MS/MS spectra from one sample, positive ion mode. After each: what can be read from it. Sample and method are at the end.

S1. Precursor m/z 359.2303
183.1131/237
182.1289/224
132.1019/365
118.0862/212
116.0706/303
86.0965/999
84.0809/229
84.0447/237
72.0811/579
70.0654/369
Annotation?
[M+H]+ of C16H30N4O5; a weak lead is Gln-Val-Leu, CC(C)CC(NC(=O)C(NC(=O)C(N)CCC(N)=O)C(C)C)C(=O)O or something close to it. (p = 0.51). Elutes at 1.7 min.
Possible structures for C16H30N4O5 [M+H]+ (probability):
  Gln-Val-Leu, CC(C)CC(NC(=O)C(NC(=O)C(N)CCC(N)=O)C(C)C)C(=O)O, p=0.18
  Gln-Val-Ile, CCC(C)C(NC(=O)C(NC(=O)C(N)CCC(N)=O)C(C)C)C(=O)O, p=0.10
  Gln-Leu-Val, CC(C)CC(NC(=O)C(N)CCC(N)=O)C(=O)NC(C(=O)O)C(C)C, p=0.05
  other, p=0.67
Peaks:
  183.1131 = C9H15N2O2+
  182.1289 = C9H16N3O+
  132.1019 = C6H14NO2+
  118.0862 = C5H12NO2+
  116.0706 = C5H10NO2+
  86.0965 = C5H12N+
  84.0809 = C5H10N+
  84.0447 = C4H6NO+
  72.0811 = C4H10N+
  70.0654 = C4H8N+

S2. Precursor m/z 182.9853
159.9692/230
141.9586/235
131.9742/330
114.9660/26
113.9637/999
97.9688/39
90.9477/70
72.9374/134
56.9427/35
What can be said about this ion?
Likely inorganic or metal-containing ion. (p = 0.80). Elutes at 1.9 min.

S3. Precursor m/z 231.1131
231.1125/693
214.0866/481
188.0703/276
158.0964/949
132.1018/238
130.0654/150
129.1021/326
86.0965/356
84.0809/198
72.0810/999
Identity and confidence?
[M+H]+ of C13H14N2O2; best candidate, uncertain: Tetrahydroharman-3-carboxylic acid, CC1NC(C(=O)O)Cc2c1[nH]c1ccccc21. (p = 0.66). Elutes at 1.8 min.
Possible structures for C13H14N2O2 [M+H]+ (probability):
  Tetrahydroharman-3-carboxylic acid, CC1NC(C(=O)O)Cc2c1[nH]c1ccccc21, p=0.66
  other, p=0.34
Peaks:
  231.1125 = precursor
  214.0866 = C13H12NO2+ (NH3 lost)
  188.0703 = C11H10NO2+ (C2H5N lost)
  158.0964 = C11H12N+ (C2H3NO2 lost)
  130.0654 = C9H8N+
  84.0809 = C5H10N+
  72.0810 = C4H10N+

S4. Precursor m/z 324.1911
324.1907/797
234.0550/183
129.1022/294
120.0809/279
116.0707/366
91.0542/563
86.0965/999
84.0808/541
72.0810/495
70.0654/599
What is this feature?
Ion C14H27N3NaO4+, likely [M+Na]+ of C14H27N3O4; structure open. (p = 0.76). Elutes at 1.8 min.
Peaks:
  324.1907 = precursor
  129.1022 = C6H13N2O+
  120.0809 = C8H10N+
  116.0707 = C5H10NO2+
  91.0542 = C7H7+
  86.0965 = C5H12N+
  84.0808 = C5H10N+
  72.0810 = C4H10N+
  70.0654 = C4H8N+

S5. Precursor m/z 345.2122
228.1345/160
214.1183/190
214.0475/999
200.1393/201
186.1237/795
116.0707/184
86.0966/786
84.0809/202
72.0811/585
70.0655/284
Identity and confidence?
Ion C15H29N4O5+, likely [M+H]+ of C15H28N4O5; structure open. A better scan would help confirm this. (p = 0.87). Elutes at 1.8 min.
Possible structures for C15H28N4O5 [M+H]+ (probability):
  Val-Asn-Ile, CCC(C)C(NC(=O)C(CC(N)=O)NC(=O)C(N)C(C)C)C(=O)O, p=0.15
  Val-Asn-Leu, CC(C)CC(NC(=O)C(CC(N)=O)NC(=O)C(N)C(C)C)C(=O)O, p=0.04
  other, p=0.81
Peaks:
  228.1345 = C10H18N3O3+
  214.1183 = C9H16N3O3+
  200.1393 = C9H18N3O2+
  186.1237 = C8H16N3O2+
  116.0707 = C5H10NO2+
  86.0966 = C5H12N+
  84.0809 = C5H10N+
  72.0811 = C4H10N+
  70.0655 = C4H8N+

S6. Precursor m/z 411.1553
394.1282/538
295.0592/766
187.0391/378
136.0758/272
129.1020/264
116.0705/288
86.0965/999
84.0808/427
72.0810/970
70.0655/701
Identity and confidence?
Neutral losses: NH3 to 394.1282. Fragments with one fitting formula: 116.0705 C5H10NO2+, 86.0965 C5H12N+, 84.0808 C5H10N+, 72.0810 C4H10N+, 70.0655 C4H8N+. Elutes at 1.8 min.

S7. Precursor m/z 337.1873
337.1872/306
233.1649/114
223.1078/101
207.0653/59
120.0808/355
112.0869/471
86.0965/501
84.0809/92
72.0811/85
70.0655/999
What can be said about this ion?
Tentative formulas, best first: C16H25N4O4+ 0.16. Fragments with one fitting formula: 120.0808 C8H10N+, 86.0965 C5H12N+, 84.0809 C5H10N+, 72.0811 C4H10N+, 70.0655 C4H8N+. Elutes at 1.8 min.

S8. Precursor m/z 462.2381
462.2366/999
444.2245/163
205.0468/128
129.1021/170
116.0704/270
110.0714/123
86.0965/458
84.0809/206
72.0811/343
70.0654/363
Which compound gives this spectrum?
Tentative formulas, best first: C27H32N3O4+ 0.76. The first would be C27H31N3O4 as [M+H]+. Under C27H32N3O4+: fragments: 129.1021 C6H13N2O+, 116.0704 C5H10NO2+, 110.0714 C5H8N3+, 86.0965 C5H12N+, 84.0809 C5H10N+, 72.0811 C4H10N+, 70.0654 C4H8N+. Elutes at 1.7 min.

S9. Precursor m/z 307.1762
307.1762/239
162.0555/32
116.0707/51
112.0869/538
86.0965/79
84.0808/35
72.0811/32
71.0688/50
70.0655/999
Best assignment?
Tentative formulas, best first: C15H23N4O3+ 0.67. The first would be C15H22N4O3 as [M+H]+. Under C15H23N4O3+: assigned ions: 116.0707 C5H10NO2+, 112.0869 C5H10N3+, 86.0965 C5H12N+, 70.0655 C4H8N+. Elutes at 1.8 min.

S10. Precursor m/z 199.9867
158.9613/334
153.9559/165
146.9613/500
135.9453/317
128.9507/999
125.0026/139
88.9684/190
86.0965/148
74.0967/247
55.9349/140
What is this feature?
Likely inorganic or metal-containing ion. (p = 0.80). Elutes at 1.8 min.

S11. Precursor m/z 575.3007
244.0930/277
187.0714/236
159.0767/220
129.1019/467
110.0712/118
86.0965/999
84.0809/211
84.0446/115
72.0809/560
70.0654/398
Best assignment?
Ion C24H43N6O10+, likely [M+H]+ of C24H42N6O10; structure open. A better scan would help confirm this. (p = 0.79). Elutes at 1.8 min.
Peaks:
  244.0930 = C9H14N3O5+
  159.0767 = C6H11N2O3+
  129.1019 = C6H13N2O+
  110.0712 = C5H8N3+
  86.0965 = C5H12N+
  84.0809 = C5H10N+
  84.0446 = C4H6NO+
  72.0809 = C4H10N+
  70.0654 = C4H8N+

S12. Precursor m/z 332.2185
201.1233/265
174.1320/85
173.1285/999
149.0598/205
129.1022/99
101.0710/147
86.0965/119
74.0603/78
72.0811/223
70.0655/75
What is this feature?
Ion C15H30N3O5+, likely [M+H]+ of C15H29N3O5; structure open. (p = 0.96). Elutes at 1.8 min.
Possible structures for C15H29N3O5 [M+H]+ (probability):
  Thr-Val-Leu, CC(C)CC(NC(=O)C(NC(=O)C(N)C(C)O)C(C)C)C(=O)O, p=0.21
  Thr-Val-Ile, CCC(C)C(NC(=O)C(NC(=O)C(N)C(C)O)C(C)C)C(=O)O, p=0.09
  other, p=0.70
Peaks:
  201.1233 = C9H17N2O3+
  173.1285 = C8H17N2O2+
  149.0598 = C9H9O2+
  129.1022 = C6H13N2O+
  101.0710 = C4H9N2O+
  86.0965 = C5H12N+
  74.0603 = C3H8NO+
  72.0811 = C4H10N+
  70.0655 = C4H8N+

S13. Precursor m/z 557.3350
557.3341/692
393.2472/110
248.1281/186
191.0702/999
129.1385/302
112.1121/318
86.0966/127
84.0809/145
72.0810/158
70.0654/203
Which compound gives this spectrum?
Ion C30H45N4O6+, likely [M+H]+ of C30H44N4O6; structure open. (p = 0.80). Elutes at 1.9 min.
Possible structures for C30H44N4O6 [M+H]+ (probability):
  COc1ccc(C=CC(=O)NCCCNCCCCN(CCCN)C(=O)CCc2ccc(O)c(O)c2)cc1OC (in silico), p=0.06
  COc1ccc(C=CC(=O)NCCCNCCCCNCCCNC(=O)CCc2ccc(O)c(O)c2)cc1OC (in silico), p=0.05
  other, p=0.89
Peaks:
  557.3341 = precursor
  393.2472 = C20H33N4O4+
  248.1281 = C14H18NO3+
  191.0702 = C11H11O3+
  129.1385 = C7H17N2+
  112.1121 = C7H14N+
  86.0966 = C5H12N+
  84.0809 = C5H10N+
  72.0810 = C4H10N+
  70.0654 = C4H8N+

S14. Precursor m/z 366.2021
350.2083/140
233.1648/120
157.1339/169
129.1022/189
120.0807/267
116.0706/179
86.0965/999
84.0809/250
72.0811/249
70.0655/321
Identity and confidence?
[M+H]+ of C18H27N3O5; a weak lead is Leu-Ala-Tyr, CC(C)CC(N)C(=O)NC(C)C(=O)NC(Cc1ccc(O)cc1)C(=O)O or something close to it. (p = 0.51). Elutes at 1.8 min.
Peaks:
  233.1648 = C14H21N2O+
  157.1339 = C8H17N2O+
  129.1022 = C6H13N2O+
  120.0807 = C8H10N+
  116.0706 = C5H10NO2+
  86.0965 = C5H12N+
  84.0809 = C5H10N+
  72.0811 = C4H10N+
  70.0655 = C4H8N+

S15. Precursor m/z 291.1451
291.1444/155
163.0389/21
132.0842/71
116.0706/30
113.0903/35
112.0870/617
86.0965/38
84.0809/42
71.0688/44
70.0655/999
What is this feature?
Tentative formulas, best first: C14H19N4O3+ 0.74. The first would be C14H18N4O3 as [M+H]+. Under C14H19N4O3+: fragments: 112.0870 C5H10N3+, 84.0809 C5H10N+, 70.0655 C4H8N+. Elutes at 1.9 min.

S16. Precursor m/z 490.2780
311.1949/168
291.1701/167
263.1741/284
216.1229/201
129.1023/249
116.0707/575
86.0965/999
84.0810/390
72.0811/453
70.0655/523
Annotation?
Ion C22H40N3O9+, likely [M+H]+ of C22H39N3O9; structure open. A better scan would help confirm this. (p = 0.73). Elutes at 1.8 min.
Peaks:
  311.1949 = C16H27N2O4+
  263.1741 = C15H23N2O2+
  216.1229 = C10H18NO4+
  129.1023 = C6H13N2O+
  116.0707 = C5H10NO2+
  86.0965 = C5H12N+
  84.0810 = C5H10N+
  72.0811 = C4H10N+
  70.0655 = C4H8N+

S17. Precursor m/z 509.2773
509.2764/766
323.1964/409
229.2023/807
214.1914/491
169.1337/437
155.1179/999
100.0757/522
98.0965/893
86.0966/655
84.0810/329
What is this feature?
Fragments with one fitting formula: 98.0965 C6H12N+, 86.0966 C5H12N+, 84.0810 C5H10N+. Elutes at 1.9 min.

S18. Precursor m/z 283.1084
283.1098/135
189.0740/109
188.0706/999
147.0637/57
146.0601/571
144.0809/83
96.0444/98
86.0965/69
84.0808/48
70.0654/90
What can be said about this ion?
Ion formula C16H15N2O3+; adduct and structure open. A better scan would help confirm this. (p = 0.90). Elutes at 1.9 min.
Possible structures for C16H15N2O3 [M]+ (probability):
  O=C(O)C(Cc1c[nH]c2ccccc12)[n+]1cccc(O)c1 (in silico), p=0.18
  other, p=0.82
Peaks:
  283.1098 = precursor
  188.0706 = C11H10NO2+ (C5H5NO lost)
  146.0601 = C9H8NO+
  144.0809 = C10H10N+
  96.0444 = C5H6NO+
  70.0654 = C4H8N+

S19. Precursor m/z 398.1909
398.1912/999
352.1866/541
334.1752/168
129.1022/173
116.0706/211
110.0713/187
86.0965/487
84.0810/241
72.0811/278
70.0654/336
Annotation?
Best ion formula, uncertain: C18H28N3O7+. (p = 0.72). Elutes at 1.9 min.
Peaks:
  398.1912 = precursor
  352.1866 = C17H26N3O5+ (CH2O2 lost)
  334.1752 = C17H24N3O4+ (CH2O2 + H2O lost)
  129.1022 = C6H13N2O+
  116.0706 = C5H10NO2+
  110.0713 = C5H8N3+
  86.0965 = C5H12N+
  84.0810 = C5H10N+
  72.0811 = C4H10N+
  70.0654 = C4H8N+

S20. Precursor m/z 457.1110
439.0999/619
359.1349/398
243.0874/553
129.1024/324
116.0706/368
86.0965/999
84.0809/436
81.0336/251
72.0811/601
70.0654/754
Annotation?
[M+H]+ of C17H21N4O9P, probably flavin mononucleotide, Cc1cc2nc3c(O)nc(=O)nc-3n(CC(O)C(O)C(O)COP(=O)(O)O)c2cc1C. Likely class: Pteridines and derivatives. (p = 0.85). Elutes at 1.8 min.
Possible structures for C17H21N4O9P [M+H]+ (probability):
  flavin mononucleotide, Cc1cc2nc3c(O)nc(=O)nc-3n(CC(O)C(O)C(O)COP(=O)(O)O)c2cc1C, p=0.85
  Cc1cc2nc3c(=O)[nH]c(=O)nc-3n(CC(O)C(OP(=O)(O)O)C(O)CO)c2cc1C, p=0.04
  other, p=0.11
Peaks:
  439.0999 = C17H20N4O8P+ (H2O lost)
  359.1349 = C17H19N4O5+ (piece *CC(O)C(O)C(O)Cn1c2nc(=O)nc(O)c-2nc2cc(C)c(C)cc21)
  129.1024 = C6H13N2O+
  116.0706 = C5H10NO2+
  86.0965 = C5H12N+
  84.0809 = C5H10N+
  81.0336 = C5H5O+
  72.0811 = C4H10N+
  70.0654 = C4H8N+

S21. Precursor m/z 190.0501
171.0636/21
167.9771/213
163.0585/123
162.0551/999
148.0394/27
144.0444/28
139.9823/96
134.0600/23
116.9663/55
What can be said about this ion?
[M+H]+ of C10H7NO3; best candidate, uncertain: Kynurenic acid, O=C(O)c1cc(=O)c2ccccc2[nH]1. (p = 0.60). Elutes at 1.7 min.
Possible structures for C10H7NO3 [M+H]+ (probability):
  Kynurenic acid, O=C(O)c1cc(=O)c2ccccc2[nH]1, p=0.60
  other, p=0.40
Peaks:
  162.0551 = C9H8NO2+ (CO lost)

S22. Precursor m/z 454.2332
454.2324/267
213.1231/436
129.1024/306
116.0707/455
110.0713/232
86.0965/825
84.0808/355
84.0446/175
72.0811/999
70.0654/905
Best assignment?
Tentative formulas, best first: C25H32N3O5+ 0.38. Fragments with one fitting formula: 116.0707 C5H10NO2+, 86.0965 C5H12N+, 84.0808 C5H10N+, 84.0446 C4H6NO+, 72.0811 C4H10N+, 70.0654 C4H8N+. Elutes at 1.8 min.

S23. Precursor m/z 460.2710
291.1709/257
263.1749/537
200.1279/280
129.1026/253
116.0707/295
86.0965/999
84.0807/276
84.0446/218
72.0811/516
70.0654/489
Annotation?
Fragments with one fitting formula: 116.0707 C5H10NO2+, 86.0965 C5H12N+, 84.0807 C5H10N+, 84.0446 C4H6NO+, 72.0811 C4H10N+, 70.0654 C4H8N+. Elutes at 1.8 min.

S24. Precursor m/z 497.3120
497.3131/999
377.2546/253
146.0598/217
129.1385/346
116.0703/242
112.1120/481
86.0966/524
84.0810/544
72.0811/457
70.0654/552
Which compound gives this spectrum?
Fragments with one fitting formula: 129.1385 C7H17N2+, 116.0703 C5H10NO2+, 112.1120 C7H14N+, 86.0966 C5H12N+, 84.0810 C5H10N+, 72.0811 C4H10N+, 70.0654 C4H8N+. Elutes at 1.7 min.

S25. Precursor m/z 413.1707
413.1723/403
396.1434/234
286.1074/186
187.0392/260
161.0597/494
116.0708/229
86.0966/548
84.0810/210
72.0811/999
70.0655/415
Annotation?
Tentative formulas, best first: C22H25N2O6+ 0.81; C14H29N4O8S+ 0.15. The first would be C22H24N2O6 as [M+H]+. Under C22H25N2O6+: main product ions: 396.1434 C22H22NO6+, 286.1074 C16H16NO4+, 187.0392 C11H7O3+, 161.0597 C10H9O2+, 116.0708 C5H10NO2+, 86.0966 C5H12N+, 84.0810 C5H10N+, 72.0811 C4H10N+, 70.0655 C4H8N+. Neutral losses: NH3 to 396.1434. Elutes at 1.9 min.

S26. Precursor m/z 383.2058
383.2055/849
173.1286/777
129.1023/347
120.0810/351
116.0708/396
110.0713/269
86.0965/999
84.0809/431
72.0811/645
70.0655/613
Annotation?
Fragments with one fitting formula: 120.0810 C8H10N+, 116.0708 C5H10NO2+, 86.0965 C5H12N+, 84.0809 C5H10N+, 72.0811 C4H10N+, 70.0655 C4H8N+. Elutes at 1.9 min.

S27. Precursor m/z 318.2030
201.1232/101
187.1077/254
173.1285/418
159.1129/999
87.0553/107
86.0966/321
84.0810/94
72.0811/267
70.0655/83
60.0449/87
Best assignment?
[M+H]+ of C14H27N3O5; a weak lead is Ser-Val-Leu, CC(C)CC(NC(=O)C(NC(=O)C(N)CO)C(C)C)C(=O)O or something close to it. Likely class: Carboxylic acids and derivatives. (p = 0.52). Elutes at 1.8 min.
Possible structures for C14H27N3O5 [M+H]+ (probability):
  Ser-Val-Ile, CCC(C)C(NC(=O)C(NC(=O)C(N)CO)C(C)C)C(=O)O, p=0.20
  Ser-Val-Leu, CC(C)CC(NC(=O)C(NC(=O)C(N)CO)C(C)C)C(=O)O, p=0.15
  Ser-Leu-Val, CC(C)CC(NC(=O)C(N)CO)C(=O)NC(C(=O)O)C(C)C, p=0.07
  other, p=0.58
Peaks:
  201.1232 = C9H17N2O3+
  187.1077 = C8H15N2O3+
  173.1285 = C8H17N2O2+
  159.1129 = C7H15N2O2+
  87.0553 = C3H7N2O+
  86.0966 = C5H12N+
  84.0810 = C5H10N+
  72.0811 = C4H10N+
  70.0655 = C4H8N+
  60.0449 = C2H6NO+

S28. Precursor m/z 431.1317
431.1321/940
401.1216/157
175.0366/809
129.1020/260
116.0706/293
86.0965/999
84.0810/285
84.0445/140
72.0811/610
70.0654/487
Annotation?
Neutral losses: CH2O to 401.1216. Fragments with one fitting formula: 116.0706 C5H10NO2+, 86.0965 C5H12N+, 84.0810 C5H10N+, 84.0445 C4H6NO+, 72.0811 C4H10N+, 70.0654 C4H8N+. Elutes at 1.9 min.

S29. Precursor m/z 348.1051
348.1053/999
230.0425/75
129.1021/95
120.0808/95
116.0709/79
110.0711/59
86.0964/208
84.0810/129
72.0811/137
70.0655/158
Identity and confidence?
Fragments with one fitting formula: 120.0808 C8H10N+, 116.0709 C5H10NO2+, 86.0964 C5H12N+, 84.0810 C5H10N+, 72.0811 C4H10N+, 70.0655 C4H8N+. Elutes at 1.7 min.

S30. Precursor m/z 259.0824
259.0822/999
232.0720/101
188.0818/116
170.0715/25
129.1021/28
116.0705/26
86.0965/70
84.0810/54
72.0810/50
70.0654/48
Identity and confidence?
Best ion formula, uncertain: C12H11N4O3+. A better scan would help confirm this. Elutes at 1.9 min.

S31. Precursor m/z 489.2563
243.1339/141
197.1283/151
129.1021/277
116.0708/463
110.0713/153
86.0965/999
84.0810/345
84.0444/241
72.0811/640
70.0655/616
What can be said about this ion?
Ion C21H37N4O9+, likely [M+H]+ of C21H36N4O9; structure open. A better scan would help confirm this. (p = 0.87). Elutes at 1.9 min.
Peaks:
  243.1339 = C11H19N2O4+
  197.1283 = C10H17N2O2+
  129.1021 = C6H13N2O+
  116.0708 = C5H10NO2+
  110.0713 = C5H8N3+
  86.0965 = C5H12N+
  84.0810 = C5H10N+
  84.0444 = C4H6NO+
  72.0811 = C4H10N+
  70.0655 = C4H8N+

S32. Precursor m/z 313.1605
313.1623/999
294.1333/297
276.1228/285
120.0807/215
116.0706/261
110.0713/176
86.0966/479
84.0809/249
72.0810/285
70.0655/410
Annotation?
Fragments with one fitting formula: 116.0706 C5H10NO2+, 86.0966 C5H12N+, 84.0809 C5H10N+, 72.0810 C4H10N+, 70.0655 C4H8N+. Elutes at 1.7 min.

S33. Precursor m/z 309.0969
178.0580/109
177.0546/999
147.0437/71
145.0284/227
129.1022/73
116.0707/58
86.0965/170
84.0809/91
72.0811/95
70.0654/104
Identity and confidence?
Neutral losses: C5H8O4 to 177.0546. Fragments with one fitting formula: 116.0707 C5H10NO2+, 86.0965 C5H12N+, 84.0809 C5H10N+, 72.0811 C4H10N+, 70.0654 C4H8N+. Elutes at 1.9 min.

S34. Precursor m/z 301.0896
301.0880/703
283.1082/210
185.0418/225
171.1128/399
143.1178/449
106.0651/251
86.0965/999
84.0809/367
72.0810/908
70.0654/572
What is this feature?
Fragments with one fitting formula: 106.0651 C7H8N+, 86.0965 C5H12N+, 84.0809 C5H10N+, 72.0810 C4H10N+, 70.0654 C4H8N+. Elutes at 1.9 min.

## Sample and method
Organism or sample type: Mus musculus
Mass spectrometer: Q Exactive
Sample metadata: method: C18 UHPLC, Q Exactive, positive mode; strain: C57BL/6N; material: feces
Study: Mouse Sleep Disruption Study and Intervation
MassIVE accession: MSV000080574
